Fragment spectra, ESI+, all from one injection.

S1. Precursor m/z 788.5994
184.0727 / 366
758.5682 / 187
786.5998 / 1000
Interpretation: Tentative composition C44H85NO8P+. What was isolated is the M+2 isotope of that ion. Estimated probability 0.66. RT 9.7 min.

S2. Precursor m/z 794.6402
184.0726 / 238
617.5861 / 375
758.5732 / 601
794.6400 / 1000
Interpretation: Tentative composition C45H90NNaO6P+. This ion alone may not settle the call. Estimated probability 0.74. RT 8.0 min.

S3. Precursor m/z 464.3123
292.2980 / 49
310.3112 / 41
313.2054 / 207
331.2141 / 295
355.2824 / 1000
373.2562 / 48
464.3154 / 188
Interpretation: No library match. Candidate ion formulas, none certain: C25H42N3O5+ 0.17. RT 2.2 min.

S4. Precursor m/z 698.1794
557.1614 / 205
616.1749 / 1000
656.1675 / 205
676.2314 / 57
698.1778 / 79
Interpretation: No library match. Candidate ion formulas, none certain: C26H36NO21+ 0.11. Precursor loses C2H2O to 656.1675, C2H8NO4P to 557.1614. RT 3.0 min.

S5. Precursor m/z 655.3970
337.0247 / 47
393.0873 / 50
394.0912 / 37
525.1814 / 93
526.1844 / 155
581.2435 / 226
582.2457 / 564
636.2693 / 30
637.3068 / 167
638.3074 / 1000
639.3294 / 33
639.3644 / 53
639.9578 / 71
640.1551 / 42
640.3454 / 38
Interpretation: Tentative composition C33H61NaO9P+. This ion alone may not settle the call. Some main peaks are unassigned, so the spectrum may be mixed. RT 2.7 min.

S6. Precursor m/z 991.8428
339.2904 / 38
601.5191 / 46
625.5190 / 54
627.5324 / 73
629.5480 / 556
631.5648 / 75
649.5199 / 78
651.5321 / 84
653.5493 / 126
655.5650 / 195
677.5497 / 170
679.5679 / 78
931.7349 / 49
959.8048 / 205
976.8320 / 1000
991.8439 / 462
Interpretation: Tentative composition C63H111N2O6+. This ion alone may not settle the call. RT 10.6 min.

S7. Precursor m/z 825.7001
521.4572 / 18
522.4595 / 37
523.4695 / 63
524.4749 / 109
547.4711 / 88
548.4744 / 185
549.4894 / 55 [C35H65O4+]
550.4897 / 104
575.5023 / 58
576.5054 / 167
577.5095 / 10
578.5201 / 21
604.5359 / 14
821.7400 / 298
825.6949 / 1000 [C51H94NaO6+ precursor]
Interpretation: Tentative composition C51H94NaO6+. Likely class: Glycerolipids. Estimated probability 0.70. RT 10.2 min.

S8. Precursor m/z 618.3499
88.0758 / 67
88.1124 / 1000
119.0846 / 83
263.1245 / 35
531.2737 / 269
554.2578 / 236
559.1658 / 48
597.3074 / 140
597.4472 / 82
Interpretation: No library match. No formula scored well. By mass alone: 88.1124 C5H14N+, 88.0758 C4H10NO+. RT 3.0 min.

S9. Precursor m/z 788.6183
184.0727 / 253 [C5H15NO4P+]
185.0755 / 14
762.5983 / 312 [C42H85NO8P+ (loss of C2H2)]
788.6169 / 1000 [C44H87NO8P+ precursor]
Interpretation: C44H87NO8P+; most likely C44H86NO8P as [M+H]+. No structure assigned. Likely class: Glycerophospholipids. Estimated probability 0.90. RT 8.2 min.

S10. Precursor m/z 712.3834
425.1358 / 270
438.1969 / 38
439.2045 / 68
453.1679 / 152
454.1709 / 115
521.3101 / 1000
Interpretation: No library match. Candidate ion formulas, none certain: C36H59NO11P+ 0.09. RT 0.6 min.

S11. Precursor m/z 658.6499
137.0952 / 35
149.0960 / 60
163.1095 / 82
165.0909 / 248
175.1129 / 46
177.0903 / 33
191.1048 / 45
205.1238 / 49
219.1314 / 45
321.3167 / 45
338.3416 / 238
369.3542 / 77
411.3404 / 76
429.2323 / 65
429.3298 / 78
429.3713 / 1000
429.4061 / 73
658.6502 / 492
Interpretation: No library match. Candidate ion formulas, none certain: C44H84NO2+ 0.67. If C44H84NO2+: assigned ions: 429.4061 C30H53O+, 338.3416 C22H44NO+, 321.3167 C22H41O+, 205.1238 C13H17O2+, 175.1129 C12H15O+, 165.0909 C10H13O2+, 149.0960 C10H13O+. RT 9.9 min.

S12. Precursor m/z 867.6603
184.0728 / 190 [C5H15NO4P+]
790.6333 / 113 [C44H89NO8P+ (loss of C5H3N)]
809.5815 / 25
828.6485 / 723 [C47H91NO8P+ (loss of C2HN)]
867.6647 / 1000 [C49H92N2O8P+ precursor]
Interpretation: Tentative composition C49H92N2O8P+. RT 7.9 min.

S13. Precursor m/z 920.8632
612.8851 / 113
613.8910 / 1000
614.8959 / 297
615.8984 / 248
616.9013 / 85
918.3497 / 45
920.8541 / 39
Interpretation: Tentative composition C58H114NO6+. This scan alone may not settle the call. Some main peaks are unassigned, so the spectrum may be mixed. RT 10.5 min.

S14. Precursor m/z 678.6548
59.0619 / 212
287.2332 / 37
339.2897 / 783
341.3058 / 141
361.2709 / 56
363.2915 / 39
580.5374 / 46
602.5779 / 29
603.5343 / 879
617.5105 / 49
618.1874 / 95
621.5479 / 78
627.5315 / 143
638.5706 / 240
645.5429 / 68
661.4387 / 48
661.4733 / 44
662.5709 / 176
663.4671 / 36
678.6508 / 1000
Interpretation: Reads as inorganic or metal-containing ion. This scan alone may not settle the call. Estimated probability 0.66. RT 8.1 min.

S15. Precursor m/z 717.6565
369.3523 / 864 [C27H45+]
370.3560 / 1000
383.3684 / 158 [C28H47+]
Interpretation: C50H85O2+; most likely C50H84O2 as [M+H]+. No structure assigned. Estimated probability 0.73. RT 10.8 min.
Possible structures for C50H84O2 [M+H]+ (probability): CCCCCC=CCC=CCCCCCCCCCCCC(=O)OC1CCC2(C)C(=CCC3C2CCC2(C)C(C(C)C=CC(C)C(C)C)CCC32)C1 (28%); SE 28:1/22:3, CCCCCC=CCC=CCC=CCCCCCCCCC(=O)OC1CCC2(C)C(=CCC3C2CCC2(C)C(C(C)CCC(C)C(C)C)CCC32)C1 (18%); CCC=CCC=CCC=CCCCCCCCCCCCC(=O)OC1CCC2(C)C(=CCC3C2CCC2(C)C(C(C)CCC(C)C(C)C)CCC32)C1 (15%); CCCCCCCCCC=CC=CCCCCCCCC(=O)OC1CCC2(C)C(=CCC3C2CCC2(C)C(C(C)C=CC(CC)C(C)C)CCC32)C1 (6%); CCCCCCCC=CC=CC=CCCCCCCCC(=O)OC1CCC2(C)C(=CCC3C2CCC2(C)C(C(C)CCC(CC)C(C)C)CCC32)C1 (4%); something else (29%)

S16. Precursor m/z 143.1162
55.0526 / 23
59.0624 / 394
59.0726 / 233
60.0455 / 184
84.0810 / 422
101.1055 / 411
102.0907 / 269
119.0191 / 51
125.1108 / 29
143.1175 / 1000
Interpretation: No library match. No formula scored well. Precursor loses C2H2O to 101.1055. By mass alone: 84.0810 C5H10N+. RT 3.6 min.

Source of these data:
Organism or sample type: Mus musculus
Treatment: maternal Mediterranean diet plus BPA
Material: plasma
Time: 10 months
Project: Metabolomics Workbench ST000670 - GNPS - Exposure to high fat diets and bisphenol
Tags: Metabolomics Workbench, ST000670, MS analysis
